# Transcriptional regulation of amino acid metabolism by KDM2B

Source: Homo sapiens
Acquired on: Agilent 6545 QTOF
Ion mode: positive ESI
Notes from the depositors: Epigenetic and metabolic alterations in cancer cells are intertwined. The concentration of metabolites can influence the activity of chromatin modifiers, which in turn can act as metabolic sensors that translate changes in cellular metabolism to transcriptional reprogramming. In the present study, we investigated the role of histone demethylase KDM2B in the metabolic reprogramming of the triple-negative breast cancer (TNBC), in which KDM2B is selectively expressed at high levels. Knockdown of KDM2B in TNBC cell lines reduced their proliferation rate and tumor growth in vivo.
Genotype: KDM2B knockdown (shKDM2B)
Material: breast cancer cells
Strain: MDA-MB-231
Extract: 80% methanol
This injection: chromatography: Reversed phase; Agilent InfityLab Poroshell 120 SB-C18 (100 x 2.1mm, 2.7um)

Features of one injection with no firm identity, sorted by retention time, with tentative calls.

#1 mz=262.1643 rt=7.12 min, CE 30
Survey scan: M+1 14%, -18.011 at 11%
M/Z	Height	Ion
227.0921	38
200.0152	33
185.0806	75	C9H13O4+ loss of C3H11NO
169.0869	76	C9H13O3+ loss of C3H11NO2
167.0698	65
132.1017	60	C6H14NO2+ loss of C6H10O3
130.0508	31	C5H8NO3+ loss of C7H16O2
123.0802	49	C8H11O+ loss of C4H13NO4
120.0811	41	C8H10N+ loss of C4H14O5
117.0544	27	C5H9O3+ loss of C7H15NO2
115.9571	30
113.0601	37	C6H9O2+ loss of C6H15NO3
109.0656	37	C7H9O+ loss of C5H15NO4
101.0602	59	C5H9O2+ loss of C7H15NO3
97.0662	43
87.9540	28
86.0969	100	C5H12N+ loss of C7H12O5
ID: Ion formula probably C12H24NO5+. This scan alone may not settle the call. Confidence 0.78.

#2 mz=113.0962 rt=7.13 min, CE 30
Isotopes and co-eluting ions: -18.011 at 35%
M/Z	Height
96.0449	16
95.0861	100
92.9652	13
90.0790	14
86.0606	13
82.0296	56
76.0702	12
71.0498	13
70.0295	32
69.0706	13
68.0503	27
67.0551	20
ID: Likely formula C7H12O ([M+H]+, ion C7H13O+).

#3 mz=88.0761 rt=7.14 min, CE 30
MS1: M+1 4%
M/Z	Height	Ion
88.0762	100	precursor
72.9987	2
70.0662	25	C4H8N+ loss of H2O
69.0705	2
ID: Composition C4H10NO+; not identified further. Confidence 0.92.
Structure candidates, most likely first: Diethanolamine, OCCNCCO as [M+H-H2O]+ 0.28; 1,2-dimethylaziridin-2-ol, CN1CC1(C)O as [M+H]+ 0.05; 2-(1-Aziridinyl)ethanol, OCCN1CC1 as [M+H]+ 0.04; other 0.63

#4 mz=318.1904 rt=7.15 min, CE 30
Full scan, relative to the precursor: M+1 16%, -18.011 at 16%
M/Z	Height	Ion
283.1186	49
265.1042	53
255.1235	42	C13H19O5+ loss of C2H9NO
237.1137	55	C13H17O4+ loss of C2H11NO2
225.1122	43	C12H17O4+ loss of C3H11NO2
195.1013	56
172.1067	31
169.0869	77	C9H13O3+ loss of C6H15NO3
161.8145	35
155.0710	37	C8H11O3+ loss of C7H17NO3
137.0963	36	C9H13O+ loss of C6H15NO5
123.0815	52	C8H11O+ loss of C7H17NO5
115.0763	55	C6H11O2+
101.0602	44	C5H9O2+
97.0653	43	C6H9O+
88.0762	81	C4H10NO+
70.9341	100
50.0438	31
ID: Ion formula probably C15H28NO6+. This scan alone may not settle the call. Confidence 0.82.
Structure candidates, most likely first: COCCOCOCCNCCOC(=O)C1CC2CCC1O2 as [M+H]+ 0.14; 6-(6-prop-2-enoyloxyhexanoyloxy)hexanoic acid, C=CC(=O)OCCCCCC(=O)OCCCCCC(=O)O as [M+NH4]+ 0.03; other 0.83

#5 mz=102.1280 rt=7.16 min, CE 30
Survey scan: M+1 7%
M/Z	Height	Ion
102.1285	100	precursor
87.0689	1
85.0288	3
74.0970	13	C4H12N+ loss of C2H4
72.0817	2	C4H10N+ loss of C2H6
69.9106	2
60.0451	1
58.0659	6	C3H8N+ loss of C3H8
57.0710	2	C4H9+ loss of C2H7N
56.0502	1
ID: Likely Triethylamine, CCN(CC)CC (C6H15N, [M+H]+). Likely class: Organonitrogen compounds. Confidence 0.75.
Structure candidates for C6H15N [M+H]+, most likely first: Triethylamine, CCN(CC)CC 0.75; other 0.25

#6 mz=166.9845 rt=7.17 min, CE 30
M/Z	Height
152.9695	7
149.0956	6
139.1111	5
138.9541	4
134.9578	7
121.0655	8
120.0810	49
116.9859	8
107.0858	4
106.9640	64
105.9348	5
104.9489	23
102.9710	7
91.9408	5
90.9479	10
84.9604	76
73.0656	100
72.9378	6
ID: Reads as inorganic or metal-containing ion. Confidence 0.80.

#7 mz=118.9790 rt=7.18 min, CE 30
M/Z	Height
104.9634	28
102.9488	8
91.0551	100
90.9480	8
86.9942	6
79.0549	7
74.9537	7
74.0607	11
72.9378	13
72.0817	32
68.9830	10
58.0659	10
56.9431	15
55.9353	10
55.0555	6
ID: Reads as inorganic or metal-containing ion. This scan alone may not settle the call. Confidence 0.78.

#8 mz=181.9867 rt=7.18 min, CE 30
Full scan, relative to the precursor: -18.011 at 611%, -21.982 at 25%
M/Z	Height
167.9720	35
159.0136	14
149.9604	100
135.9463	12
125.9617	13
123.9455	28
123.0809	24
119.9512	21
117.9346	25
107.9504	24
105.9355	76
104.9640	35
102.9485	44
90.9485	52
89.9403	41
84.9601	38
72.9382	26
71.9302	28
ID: Reads as inorganic or metal-containing ion. Confidence 0.80.

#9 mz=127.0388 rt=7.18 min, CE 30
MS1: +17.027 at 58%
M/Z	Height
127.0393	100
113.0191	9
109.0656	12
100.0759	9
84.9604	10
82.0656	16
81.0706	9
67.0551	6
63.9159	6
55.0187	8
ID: Ion formula probably C6H7O3+. This scan alone may not settle the call.

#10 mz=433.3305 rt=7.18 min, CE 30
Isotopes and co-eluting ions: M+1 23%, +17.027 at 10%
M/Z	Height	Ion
246.9206	7
237.9887	7
225.7768	6
197.9784	7
149.0231	95	C8H5O3+
88.0754	9
86.0969	7
85.1018	82	C6H13+
72.9154	8
72.0817	6
71.0863	100	C5H11+
70.0656	8
57.0709	57	C4H9+
52.0300	6
ID: Tentatively CCCCCCCCCCOC(=O)c1ccccc1C(=O)OCCC(C)CC(C)(C)C or a related isomer (C27H44O4, [M+H]+). Likely class: Benzene and substituted derivatives. This scan alone may not settle the call. Confidence 0.52.

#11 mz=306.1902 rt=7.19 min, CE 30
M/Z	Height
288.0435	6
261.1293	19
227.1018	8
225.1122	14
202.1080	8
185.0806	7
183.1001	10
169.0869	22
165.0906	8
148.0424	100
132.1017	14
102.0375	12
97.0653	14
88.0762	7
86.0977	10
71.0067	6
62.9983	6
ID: Ion formula probably C14H28NO6+. This scan alone may not settle the call. Much of the strong signal is not assigned to this ion.

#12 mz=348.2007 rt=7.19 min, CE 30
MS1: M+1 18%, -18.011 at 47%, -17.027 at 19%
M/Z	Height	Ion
225.1122	7
205.7930	5
187.1564	5
185.0806	6	C9H13O4+ loss of C7H17NO3
170.0902	8
169.0865	100	C9H13O3+ loss of C7H17NO4
136.0624	66
127.0757	7	C7H11O2+
123.0802	9	C8H11O+
111.0454	8	C6H7O2+
109.0656	26	C7H9O+
101.0602	18	C5H9O2+
97.0653	9	C6H9O+
88.0762	20
72.9207	6
50.9939	5
ID: Ion formula probably C16H30NO7+. This spectrum alone may not be enough to confirm it. Confidence 0.66.

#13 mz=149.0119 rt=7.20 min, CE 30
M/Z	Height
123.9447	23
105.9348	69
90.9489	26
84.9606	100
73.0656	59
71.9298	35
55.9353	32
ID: Reads as inorganic or metal-containing ion. Confidence 0.80.

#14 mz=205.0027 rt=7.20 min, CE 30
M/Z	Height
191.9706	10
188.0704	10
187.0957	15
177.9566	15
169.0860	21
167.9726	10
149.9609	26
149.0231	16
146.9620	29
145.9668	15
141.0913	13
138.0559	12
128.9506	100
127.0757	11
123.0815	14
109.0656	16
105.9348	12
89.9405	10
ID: Likely iron adduct ion: FeC5H11NO4+. Confidence 0.96.

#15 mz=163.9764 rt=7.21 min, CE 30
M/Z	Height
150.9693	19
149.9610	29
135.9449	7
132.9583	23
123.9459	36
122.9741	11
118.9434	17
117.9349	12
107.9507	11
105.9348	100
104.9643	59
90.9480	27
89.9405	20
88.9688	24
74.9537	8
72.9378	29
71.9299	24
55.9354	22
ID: Reads as inorganic or metal-containing ion. Confidence 0.80.

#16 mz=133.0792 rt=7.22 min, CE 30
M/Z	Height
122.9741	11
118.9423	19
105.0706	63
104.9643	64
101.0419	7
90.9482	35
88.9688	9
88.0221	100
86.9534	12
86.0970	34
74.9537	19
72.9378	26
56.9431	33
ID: Ion formula probably C5H13N2S+. Much of the strong signal is not assigned to this ion.

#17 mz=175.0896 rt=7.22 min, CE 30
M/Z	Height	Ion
175.0896	14	precursor
130.0325	95	C5H8NOS+ loss of C2H7N
117.9799	9
116.9728	5
115.9642	5
114.9569	11
88.0221	100	C3H6NS+ loss of C4H9NO
ID: Likely formula C7H14N2OS ([M+H]+, ion C7H15N2OS+). Confidence 0.89.
Structure candidates for C7H14N2OS [M+H]+, most likely first: N,N-dimethylmorpholine-4-carbothioamide, CN(C)C(=S)N1CCOCC1 0.37; other 0.63

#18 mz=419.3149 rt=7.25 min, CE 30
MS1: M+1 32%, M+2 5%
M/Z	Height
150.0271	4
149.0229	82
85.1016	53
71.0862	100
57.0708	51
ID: Low-mass fragments fit 85.1016 C6H13+, 71.0862 C5H11+. No formula scored well. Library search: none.

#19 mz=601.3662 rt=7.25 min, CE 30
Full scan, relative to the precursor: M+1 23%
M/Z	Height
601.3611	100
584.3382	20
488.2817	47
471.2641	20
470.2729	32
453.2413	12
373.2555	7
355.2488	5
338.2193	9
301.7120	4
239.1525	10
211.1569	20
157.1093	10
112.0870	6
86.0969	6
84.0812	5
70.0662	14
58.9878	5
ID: Low-mass fragments fit 157.1093 C6H13N4O+, 112.0870 C5H10N3+, 86.0969 C5H12N+, 84.0812 C5H10N+. No formula scored well. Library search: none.

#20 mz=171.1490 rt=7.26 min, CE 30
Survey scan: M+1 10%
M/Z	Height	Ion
171.1491	100	precursor
111.0807	2	C7H11O+ loss of C2H8N2
89.0715	41	C3H9N2O+ loss of C6H10
83.0860	4	C6H11+ loss of C3H8N2O
73.0406	2	C2H5N2O+ loss of C7H14
72.0451	17	C3H6NO+ loss of C6H13N
ID: [M+H]+ of C9H18N2O; best candidate, uncertain: 3-Cyclohexyl-1,1-dimethylurea, CN(C)C(=O)NC1CCCCC1. Confidence 0.65.
Structure candidates for C9H18N2O [M+H]+, most likely first: 3-Cyclohexyl-1,1-dimethylurea, CN(C)C(=O)NC1CCCCC1 0.65; other 0.35

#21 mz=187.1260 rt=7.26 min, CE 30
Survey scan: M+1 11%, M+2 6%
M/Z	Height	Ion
187.1272	95	precursor
172.9924	7
169.0869	6
141.0911	9
137.0598	6
127.0757	8
125.0965	5
123.0803	9
119.9514	6
116.9524	7
109.0656	13
95.0862	6	C7H11+ loss of C2H8N2S
89.9405	5
88.0221	100	C3H6NS+ loss of C6H13N
86.0969	7	C5H12N+ loss of C4H7NS
84.0812	5	C5H10N+ loss of C4H9NS
83.0862	17	C6H11+ loss of C3H8N2S
81.0706	6	C6H9+ loss of C3H10N2S
ID: Likely formula C9H18N2S ([M+H]+, ion C9H19N2S+). Confidence 0.73.
Structure candidates for C9H18N2S [M+H]+, most likely first: 3-cyclohexyl-1,1-dimethylthiourea, CN(C)C(=S)NC1CCCCC1 0.45; other 0.55

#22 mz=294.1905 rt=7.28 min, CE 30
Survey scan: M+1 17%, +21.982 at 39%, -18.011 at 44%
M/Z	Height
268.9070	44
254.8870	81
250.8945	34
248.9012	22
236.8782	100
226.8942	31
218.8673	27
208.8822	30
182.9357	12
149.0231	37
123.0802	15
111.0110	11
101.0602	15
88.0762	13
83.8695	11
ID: Reads as inorganic or metal-containing ion. Confidence 0.80.

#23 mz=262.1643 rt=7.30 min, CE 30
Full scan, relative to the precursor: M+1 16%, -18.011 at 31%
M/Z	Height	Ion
227.0921	100
202.1080	64	C9H16NO4+ loss of C3H8O
189.0995	40
169.0869	55	C9H13O3+ loss of C3H11NO2
167.0698	52
157.0869	62	C8H13O3+ loss of C4H11NO2
129.9974	39
123.0802	73	C8H11O+ loss of C4H13NO4
121.1022	37	C9H13+ loss of C3H11NO5
120.0811	40	C8H10N+ loss of C4H14O5
116.0709	47	C5H10NO2+ loss of C7H14O3
113.0601	48	C6H9O2+ loss of C6H15NO3
109.0646	55	C7H9O+ loss of C5H15NO4
97.0653	83	C6H9O+ loss of C6H15NO4
ID: Ion formula probably C12H24NO5+. This scan alone may not settle the call. Confidence 0.77.

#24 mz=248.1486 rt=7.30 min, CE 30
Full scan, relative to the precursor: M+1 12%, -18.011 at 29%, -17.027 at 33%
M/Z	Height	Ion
213.1115	100
204.1399	33
195.1013	100
185.1164	32
177.0907	76	C11H13O2+ loss of H9NO3
171.0664	80	C8H11O4+ loss of C3H11NO
167.1067	47	C10H15O2+ loss of CH7NO3
161.0965	41
153.0920	45	C9H13O2+ loss of C2H9NO3
129.0912	53	C7H13O2+ loss of C4H9NO3
127.0757	34	C7H11O2+ loss of C4H11NO3
124.0849	28
123.0815	59	C8H11O+ loss of C3H11NO4
113.0601	64	C6H9O2+ loss of C5H13NO3
111.0443	31	C6H7O2+ loss of C5H15NO3
109.0656	30	C7H9O+ loss of C4H13NO4
103.0400	52	C4H7O3+ loss of C7H15NO2
83.0861	27	C6H11+ loss of C5H11NO5
ID: Composition C11H22NO5+; not identified further. Confidence 0.96.

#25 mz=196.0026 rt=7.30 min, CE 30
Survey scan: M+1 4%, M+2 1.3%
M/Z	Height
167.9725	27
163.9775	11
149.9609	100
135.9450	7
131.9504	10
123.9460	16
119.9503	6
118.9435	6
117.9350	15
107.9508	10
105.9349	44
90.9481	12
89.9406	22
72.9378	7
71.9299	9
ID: Reads as inorganic or metal-containing ion. Confidence 0.80.
